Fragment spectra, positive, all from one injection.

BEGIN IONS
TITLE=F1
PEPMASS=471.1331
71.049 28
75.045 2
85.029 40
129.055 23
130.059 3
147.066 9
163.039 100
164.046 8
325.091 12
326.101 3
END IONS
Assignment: Reads as metal adduct ion. Retention 360 s.

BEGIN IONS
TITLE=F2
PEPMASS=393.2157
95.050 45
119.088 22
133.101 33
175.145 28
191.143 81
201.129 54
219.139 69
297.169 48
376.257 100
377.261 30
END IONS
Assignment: Tentative composition C24H29N2O3+. This spectrum alone may not be enough to confirm it. Retention 793 s.
Possible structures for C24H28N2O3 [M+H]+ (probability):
  0.38 Alternarizine A, CC(C)=CCOc1ccc(CC2NC(=O)C(Cc3ccccc3)N(C)C2=O)cc1
  0.62 something else
Peak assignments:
  95.050: C6H7O+
  133.101: C10H13+
  175.145: C8H19N2O2+
  191.143: C13H19O+
  201.129: C14H17O+
  219.139: C14H19O2+

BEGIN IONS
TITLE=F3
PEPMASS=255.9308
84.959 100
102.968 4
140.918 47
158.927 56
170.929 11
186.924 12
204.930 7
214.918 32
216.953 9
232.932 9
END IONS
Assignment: Reads as inorganic or metal-containing ion. Retention 42 s.

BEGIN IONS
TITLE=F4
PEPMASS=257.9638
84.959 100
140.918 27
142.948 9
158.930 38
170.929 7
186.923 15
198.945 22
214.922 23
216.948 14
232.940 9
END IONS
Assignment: Reads as inorganic or metal-containing ion. Retention 41 s.

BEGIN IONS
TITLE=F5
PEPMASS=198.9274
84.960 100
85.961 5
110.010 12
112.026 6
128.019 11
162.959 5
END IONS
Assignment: Reads as inorganic or metal-containing ion. Retention 40 s.

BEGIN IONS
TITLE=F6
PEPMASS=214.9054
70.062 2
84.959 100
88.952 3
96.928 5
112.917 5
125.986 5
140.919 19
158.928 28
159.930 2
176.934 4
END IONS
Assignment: Reads as inorganic or metal-containing ion. Retention 40 s.

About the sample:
Organism or sample type: Eremophila bignoniiflora
MS platform: micrOTOF-Q II
Study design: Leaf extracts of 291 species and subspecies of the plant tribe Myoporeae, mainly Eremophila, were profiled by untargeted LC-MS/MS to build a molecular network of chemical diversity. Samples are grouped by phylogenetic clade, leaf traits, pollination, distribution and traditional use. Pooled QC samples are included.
Setting: widespread
Material: leaf extract
Phylogenetic clade: ag
Project: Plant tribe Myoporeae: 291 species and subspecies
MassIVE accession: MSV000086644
